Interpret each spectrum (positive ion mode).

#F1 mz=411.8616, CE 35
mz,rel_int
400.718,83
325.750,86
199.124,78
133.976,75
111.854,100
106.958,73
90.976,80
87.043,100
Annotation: Reads as inorganic or metal-containing ion. The spectrum may be mixed. Retention 663 s.

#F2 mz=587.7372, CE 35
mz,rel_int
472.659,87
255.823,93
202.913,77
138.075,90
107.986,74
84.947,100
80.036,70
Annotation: Reads as inorganic or metal-containing ion. Retention 784 s.

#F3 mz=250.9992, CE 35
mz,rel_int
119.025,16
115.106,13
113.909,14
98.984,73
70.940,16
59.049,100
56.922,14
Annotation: Tentative composition C6H14Cl2O4P+. The spectrum may be mixed. Retention 813 s.
Fragment ions: 59.049 C3H7O+
Candidates for C6H13Cl2O4P [M+H]+, with the chance of each: Bis-(1-chloro-2-propyl) phosphate, CC(CCl)OP(=O)(O)OC(C)CCl: 23%; not listed: 77%

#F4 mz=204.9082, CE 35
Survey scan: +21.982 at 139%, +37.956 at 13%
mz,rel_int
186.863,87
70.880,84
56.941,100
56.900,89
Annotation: Reads as inorganic or metal-containing ion. Retention 767 s.

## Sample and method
Sample origin: Homo sapiens
Mass spectrometer: Obitrap ID-X Tribrid
Decomposition stage: Fresh
Method: HILIC, positive ESI, metabolomics
Clinical group: deceased body donor
Material: tibial bone
Time: 2-10 days (fresh, pre-placement)
Project: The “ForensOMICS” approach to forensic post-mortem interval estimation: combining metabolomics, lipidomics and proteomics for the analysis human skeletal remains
